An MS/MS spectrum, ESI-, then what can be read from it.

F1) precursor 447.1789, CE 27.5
59.014	100	C2H3O2-
71.014	18	C3H3O2-
73.029	8	C3H5O2-
85.030	15	C4H5O2-
89.024	10	C3H5O3-
101.024	15	C4H5O3-
111.857	5
113.025	6	C5H5O3-
149.061	13	C9H9O2-
176.084	7
191.056	23	C7H11O6-
191.108	12	C12H15O2-
225.149	6
248.142	12	C15H20O3-•
249.149	16
255.069	7
397.314	5
411.201	7
-> Best ion formula, uncertain: C21H32ClO8-.
Structure candidates for C21H32O8 [M+Cl]-, most likely first: C=C(C(=O)O)C1C=C2C(C)CCC(OC3OC(CO)C(O)C(O)C3O)C2(C)CC1: 0.11 | none of these: 0.89

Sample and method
Source given for the study: Helianthus annuus
MS platform: Q Exactive
Dataset: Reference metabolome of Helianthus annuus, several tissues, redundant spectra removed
